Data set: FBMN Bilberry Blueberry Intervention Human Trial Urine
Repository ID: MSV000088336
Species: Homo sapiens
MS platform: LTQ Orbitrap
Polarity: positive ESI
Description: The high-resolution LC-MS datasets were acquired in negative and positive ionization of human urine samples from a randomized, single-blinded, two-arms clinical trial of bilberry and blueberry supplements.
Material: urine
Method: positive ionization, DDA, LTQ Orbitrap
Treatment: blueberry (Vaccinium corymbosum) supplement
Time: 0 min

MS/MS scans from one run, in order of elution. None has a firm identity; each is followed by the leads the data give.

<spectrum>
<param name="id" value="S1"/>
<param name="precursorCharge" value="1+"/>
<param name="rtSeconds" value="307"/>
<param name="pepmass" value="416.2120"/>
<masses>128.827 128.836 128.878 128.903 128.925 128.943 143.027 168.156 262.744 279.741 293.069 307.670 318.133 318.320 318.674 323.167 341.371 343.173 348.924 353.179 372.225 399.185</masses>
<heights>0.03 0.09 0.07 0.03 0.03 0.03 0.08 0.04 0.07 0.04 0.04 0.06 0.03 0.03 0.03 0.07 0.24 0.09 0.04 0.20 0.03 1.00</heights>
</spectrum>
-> Neutral losses: NH3 to 399.185. Formula candidates: C16H34NO11+, score 0.11. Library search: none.

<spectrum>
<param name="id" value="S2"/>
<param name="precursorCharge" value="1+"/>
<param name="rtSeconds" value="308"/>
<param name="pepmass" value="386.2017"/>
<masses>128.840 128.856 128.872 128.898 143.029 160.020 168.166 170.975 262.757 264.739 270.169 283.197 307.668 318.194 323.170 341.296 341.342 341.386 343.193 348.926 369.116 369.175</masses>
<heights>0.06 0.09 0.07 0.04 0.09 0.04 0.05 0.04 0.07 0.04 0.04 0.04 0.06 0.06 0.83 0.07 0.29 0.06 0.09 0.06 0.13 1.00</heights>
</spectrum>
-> Neutral losses: NH3 to 369.175. Formula candidates: C15H32NO10+, score 0.74. Assuming C15H32NO10+: fragments: 369.175 C15H29O10+, 323.170 C14H27O8+, 270.169 C14H24NO4+. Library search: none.

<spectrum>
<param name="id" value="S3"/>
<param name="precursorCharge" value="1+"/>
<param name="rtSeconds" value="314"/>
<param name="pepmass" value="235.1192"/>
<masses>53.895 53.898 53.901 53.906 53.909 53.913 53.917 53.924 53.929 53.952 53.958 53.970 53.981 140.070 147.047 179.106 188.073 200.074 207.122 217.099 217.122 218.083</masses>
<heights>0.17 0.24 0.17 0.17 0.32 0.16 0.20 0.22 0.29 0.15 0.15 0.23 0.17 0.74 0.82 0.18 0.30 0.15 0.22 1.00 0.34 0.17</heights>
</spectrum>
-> No formula scored well. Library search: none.

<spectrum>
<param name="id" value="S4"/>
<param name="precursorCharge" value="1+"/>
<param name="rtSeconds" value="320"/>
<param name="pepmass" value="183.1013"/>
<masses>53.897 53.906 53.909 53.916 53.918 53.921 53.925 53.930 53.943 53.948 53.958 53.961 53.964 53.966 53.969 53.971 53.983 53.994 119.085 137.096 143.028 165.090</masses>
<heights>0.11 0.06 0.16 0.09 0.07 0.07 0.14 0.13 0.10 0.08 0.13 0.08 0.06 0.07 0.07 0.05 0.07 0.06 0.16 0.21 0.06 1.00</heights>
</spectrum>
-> C10H15O3+; most likely C10H14O3 as [M+H]+. No structure assigned.
Annotated peaks: 165.090: C10H13O2+ (H2O lost); 137.096: C9H13O+ (CH2O2 lost); 119.085: C9H11+ (CH2O2 + H2O lost)

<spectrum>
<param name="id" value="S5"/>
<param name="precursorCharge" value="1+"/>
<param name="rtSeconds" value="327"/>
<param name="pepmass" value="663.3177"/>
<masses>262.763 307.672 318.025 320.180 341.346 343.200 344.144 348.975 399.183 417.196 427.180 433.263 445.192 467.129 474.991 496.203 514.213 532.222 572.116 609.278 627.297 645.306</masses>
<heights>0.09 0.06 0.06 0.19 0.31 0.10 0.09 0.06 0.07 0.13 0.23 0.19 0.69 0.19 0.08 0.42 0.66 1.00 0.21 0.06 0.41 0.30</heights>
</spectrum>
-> Neutral losses: H2O to 645.306, 2 H2O to 627.297. No formula scored well. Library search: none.

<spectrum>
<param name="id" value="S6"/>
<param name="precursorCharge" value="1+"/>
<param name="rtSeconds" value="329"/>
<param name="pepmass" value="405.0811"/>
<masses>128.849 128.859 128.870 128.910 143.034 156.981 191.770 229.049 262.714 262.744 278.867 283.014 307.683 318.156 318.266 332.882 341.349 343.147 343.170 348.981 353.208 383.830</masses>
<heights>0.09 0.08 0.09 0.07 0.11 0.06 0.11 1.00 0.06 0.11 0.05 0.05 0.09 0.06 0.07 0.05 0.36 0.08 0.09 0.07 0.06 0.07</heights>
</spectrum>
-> Ion formula probably C19H17O10+.
Annotated peaks: 229.049: C13H9O4+ (C6H8O6 lost)
Possible structures for C19H16O10 [M+H]+ (probability): O=C(O)C1OC(Oc2ccc3c(c2)oc(=O)c2cc(O)ccc23)C(O)C(O)C1O: 9%; Euxanthic acid, O=C(O)C1OC(Oc2ccc3oc4cccc(O)c4c(=O)c3c2)C(O)C(O)C1O: 7%; urolithin A 8-O-glucuronide, O=C(O)C1OC(Oc2ccc3c(c2)c(=O)oc2cc(O)ccc23)C(O)C(O)C1O: 4%; not listed: 80%

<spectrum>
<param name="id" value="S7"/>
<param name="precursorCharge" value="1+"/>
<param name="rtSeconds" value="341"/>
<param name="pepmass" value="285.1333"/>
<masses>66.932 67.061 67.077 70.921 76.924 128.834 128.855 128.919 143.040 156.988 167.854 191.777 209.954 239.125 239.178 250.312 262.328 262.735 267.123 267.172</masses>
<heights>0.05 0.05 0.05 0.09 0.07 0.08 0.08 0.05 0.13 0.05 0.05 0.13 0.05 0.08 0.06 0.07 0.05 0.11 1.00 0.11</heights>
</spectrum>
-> Ion formula probably C14H21O6+. Another ion of the same compound would help confirm this.
Annotated peaks: 267.123: C14H19O5+ (H2O lost)

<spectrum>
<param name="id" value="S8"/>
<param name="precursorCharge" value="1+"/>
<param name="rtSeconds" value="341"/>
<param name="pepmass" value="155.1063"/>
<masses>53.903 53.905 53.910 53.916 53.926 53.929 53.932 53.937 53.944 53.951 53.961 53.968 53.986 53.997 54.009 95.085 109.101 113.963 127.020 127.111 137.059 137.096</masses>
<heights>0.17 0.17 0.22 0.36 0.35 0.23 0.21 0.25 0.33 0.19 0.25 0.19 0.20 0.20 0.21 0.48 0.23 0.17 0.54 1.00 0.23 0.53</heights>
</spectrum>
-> Ion formula C9H15O2+; adduct and structure open. Much of the strong signal is not assigned to this ion.

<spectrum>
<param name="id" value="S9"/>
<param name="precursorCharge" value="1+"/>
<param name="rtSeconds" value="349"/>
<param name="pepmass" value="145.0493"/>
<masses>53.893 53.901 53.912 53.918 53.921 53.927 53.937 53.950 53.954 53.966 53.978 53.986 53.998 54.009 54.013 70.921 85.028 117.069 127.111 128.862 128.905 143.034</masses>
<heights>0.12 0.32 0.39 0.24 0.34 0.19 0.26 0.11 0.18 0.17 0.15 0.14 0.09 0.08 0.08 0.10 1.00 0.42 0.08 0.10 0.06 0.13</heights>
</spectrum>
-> Ion formula C6H9O4+; adduct and structure open. Much of the strong signal is not assigned to this ion.

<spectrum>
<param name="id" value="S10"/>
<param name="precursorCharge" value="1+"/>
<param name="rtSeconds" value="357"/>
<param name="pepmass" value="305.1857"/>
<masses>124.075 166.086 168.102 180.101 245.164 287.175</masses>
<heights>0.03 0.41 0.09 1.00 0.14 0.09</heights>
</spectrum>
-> Ion formula C17H25N2O3+; adduct and structure open. A better scan would help confirm this.
Annotated peaks: 287.175: C17H23N2O2+ (H2O lost); 245.164: C15H21N2O+ (C2H4O2 lost); 180.101: C10H14NO2+ (C7H11NO lost); 168.102: C9H14NO2+ (C8H11NO lost); 166.086: C9H12NO2+ (C8H13NO lost)

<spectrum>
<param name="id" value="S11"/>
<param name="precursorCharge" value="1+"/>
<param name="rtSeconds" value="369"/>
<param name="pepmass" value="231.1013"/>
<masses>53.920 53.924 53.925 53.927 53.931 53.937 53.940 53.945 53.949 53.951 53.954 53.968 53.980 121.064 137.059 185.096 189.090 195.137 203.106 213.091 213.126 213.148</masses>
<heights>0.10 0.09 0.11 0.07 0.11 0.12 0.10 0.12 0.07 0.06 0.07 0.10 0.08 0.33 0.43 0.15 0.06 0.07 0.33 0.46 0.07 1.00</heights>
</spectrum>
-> Ion formula C14H15O3+; adduct and structure open.
Annotated peaks: 213.091: C14H13O2+ (H2O lost); 203.106: C13H15O2+ (CO lost); 189.090: C12H13O2+ (C2H2O lost); 185.096: C13H13O+ (CH2O2 lost); 137.059: C8H9O2+ (C6H6O lost); 121.064: C8H9O+ (C6H6O2 lost)

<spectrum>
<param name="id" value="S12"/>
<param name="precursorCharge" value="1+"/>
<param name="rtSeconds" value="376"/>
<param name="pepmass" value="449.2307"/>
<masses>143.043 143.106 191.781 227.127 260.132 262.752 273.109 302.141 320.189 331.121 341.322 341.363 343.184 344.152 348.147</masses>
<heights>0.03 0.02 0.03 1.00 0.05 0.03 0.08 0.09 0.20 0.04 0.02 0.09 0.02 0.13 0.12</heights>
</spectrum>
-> Neutral losses: C5H7NO3 to 320.189. Formula candidates: C20H37N2O7S+, score 0.28. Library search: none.

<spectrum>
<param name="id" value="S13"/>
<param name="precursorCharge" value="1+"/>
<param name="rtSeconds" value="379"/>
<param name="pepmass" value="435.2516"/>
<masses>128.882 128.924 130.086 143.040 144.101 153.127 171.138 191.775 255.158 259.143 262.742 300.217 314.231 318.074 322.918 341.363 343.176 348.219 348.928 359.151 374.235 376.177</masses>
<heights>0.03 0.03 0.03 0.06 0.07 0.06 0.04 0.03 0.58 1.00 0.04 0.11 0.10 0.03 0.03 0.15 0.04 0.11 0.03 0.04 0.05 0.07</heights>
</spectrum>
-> No formula scored well. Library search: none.

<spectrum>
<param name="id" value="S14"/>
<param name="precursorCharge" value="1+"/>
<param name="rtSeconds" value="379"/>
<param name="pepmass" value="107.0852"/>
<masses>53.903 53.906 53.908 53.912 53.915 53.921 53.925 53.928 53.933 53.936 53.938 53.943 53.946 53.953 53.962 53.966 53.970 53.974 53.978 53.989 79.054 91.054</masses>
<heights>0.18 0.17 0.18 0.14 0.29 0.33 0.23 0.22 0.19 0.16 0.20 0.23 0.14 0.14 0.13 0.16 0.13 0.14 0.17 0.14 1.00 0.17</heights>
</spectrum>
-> Ion formula probably C8H11+. Much of the strong signal is not assigned to this ion.

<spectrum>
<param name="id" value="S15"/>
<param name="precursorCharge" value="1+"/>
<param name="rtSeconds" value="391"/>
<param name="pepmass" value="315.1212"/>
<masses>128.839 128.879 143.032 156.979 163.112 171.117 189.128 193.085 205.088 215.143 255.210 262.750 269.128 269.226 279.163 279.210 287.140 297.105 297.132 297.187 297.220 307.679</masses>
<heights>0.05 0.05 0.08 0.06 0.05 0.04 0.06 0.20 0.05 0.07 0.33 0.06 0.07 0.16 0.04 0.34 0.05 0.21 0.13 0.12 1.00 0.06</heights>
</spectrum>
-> Ion formula probably C18H19O5+. A better scan would help confirm this. Much of the strong signal is not assigned to this ion.
